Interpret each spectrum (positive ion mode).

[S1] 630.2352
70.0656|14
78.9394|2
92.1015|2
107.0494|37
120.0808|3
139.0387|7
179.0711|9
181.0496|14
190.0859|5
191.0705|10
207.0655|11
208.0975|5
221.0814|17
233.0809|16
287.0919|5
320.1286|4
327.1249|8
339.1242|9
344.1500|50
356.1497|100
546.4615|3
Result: By mass alone: 107.0494 C7H7O+, 70.0656 C4H8N+. Ranked ion formulas (unconfirmed): C35H36NO10+, score 0.43. Observed at 554 s.

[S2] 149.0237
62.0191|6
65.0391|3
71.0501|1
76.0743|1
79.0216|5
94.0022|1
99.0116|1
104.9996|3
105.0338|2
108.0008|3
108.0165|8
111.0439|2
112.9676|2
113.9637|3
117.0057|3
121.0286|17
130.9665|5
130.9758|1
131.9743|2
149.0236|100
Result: The ion is C8H5O3+. Observed at 547 s.

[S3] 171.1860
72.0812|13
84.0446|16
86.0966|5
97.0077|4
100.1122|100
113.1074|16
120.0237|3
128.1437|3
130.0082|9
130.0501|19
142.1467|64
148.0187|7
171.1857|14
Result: Ion C10H23N2+, likely [M+H]+ of C10H22N2; structure open. Estimated probability 0.85. Observed at 546 s.
Assigned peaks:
72.0812 C4H10N+ (loss of C6H13N)
86.0966 C5H12N+ (loss of C5H11N)
100.1122 C6H14N+ (loss of C4H9N)
113.1074 C6H13N2+ (loss of C4H10)
171.1857 precursor
Ranked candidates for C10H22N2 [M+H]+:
0.17 N,N,N',N'-tetraethylethene-1,2-diamine, CCN(C=CN(CC)CC)CC
0.83 something else

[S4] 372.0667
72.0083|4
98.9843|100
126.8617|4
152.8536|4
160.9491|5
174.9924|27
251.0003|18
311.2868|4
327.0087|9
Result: Ranked ion formulas (unconfirmed): C9H20NNaO11P+, score 0.10. Observed at 586 s.

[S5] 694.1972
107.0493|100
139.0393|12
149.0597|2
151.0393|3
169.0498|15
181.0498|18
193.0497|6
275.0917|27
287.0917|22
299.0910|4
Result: By mass alone: 169.0498 C8H9O4+, 139.0393 C7H7O3+, 107.0493 C7H7O+. Ranked ion formulas (unconfirmed): C24H41NO20P+, score 0.46; C31H36NO17+, score 0.16. Observed at 545 s.

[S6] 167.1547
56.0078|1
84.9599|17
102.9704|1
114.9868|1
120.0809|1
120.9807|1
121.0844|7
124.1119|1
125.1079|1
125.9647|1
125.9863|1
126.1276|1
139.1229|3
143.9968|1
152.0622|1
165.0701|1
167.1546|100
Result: Tentative composition C10H19N2+. The call may need more than this one scan. Observed at 574 s.

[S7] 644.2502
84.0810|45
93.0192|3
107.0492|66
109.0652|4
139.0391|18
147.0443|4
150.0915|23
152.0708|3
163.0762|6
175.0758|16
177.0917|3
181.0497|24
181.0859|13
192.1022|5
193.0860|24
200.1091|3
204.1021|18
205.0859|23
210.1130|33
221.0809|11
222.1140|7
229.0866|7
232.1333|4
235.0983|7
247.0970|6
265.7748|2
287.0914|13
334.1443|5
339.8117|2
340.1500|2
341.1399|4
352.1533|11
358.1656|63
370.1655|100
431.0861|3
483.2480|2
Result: Tentative composition C36H38NO10+. Estimated probability 0.68. Observed at 561 s.
Assigned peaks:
84.0810 C5H10N+
107.0492 C7H7O+
139.0391 C7H7O3+
147.0443 C9H7O2+
150.0915 C9H12NO+
163.0762 C10H11O2+
175.0758 C11H11O2+
181.0497 C9H9O4+
181.0859 C10H13O3+
192.1022 C11H14NO2+
193.0860 C11H13O3+
204.1021 C12H14NO2+
205.0859 C12H13O3+
210.1130 C11H16NO3+
221.0809 C12H13O4+
229.0866 C14H13O3+
247.0970 C14H15O4+
287.0914 C16H15O5+
334.1443 C21H20NO3+
352.1533 C21H22NO4+
358.1656 C20H24NO5+
370.1655 C21H24NO5+

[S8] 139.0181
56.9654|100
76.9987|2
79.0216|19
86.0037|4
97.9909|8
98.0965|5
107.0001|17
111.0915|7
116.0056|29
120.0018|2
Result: Likely calcium adduct ion: CaC4H7N2O+. Estimated probability 0.92. Observed at 574 s.

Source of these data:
Mass spectrometer: Q Exactive
Preparation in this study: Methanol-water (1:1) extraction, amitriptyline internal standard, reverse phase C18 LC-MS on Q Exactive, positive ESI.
Run details: run type: medium control; medium: diluted BHI; method: C18 reverse phase, positive ESI, Q Exactive; setting: anaerobic; extract: methanol-water (1:1); treatment: phloretin; time: 6 h
Dataset: Bacteroides thetaiotaomicron
MassIVE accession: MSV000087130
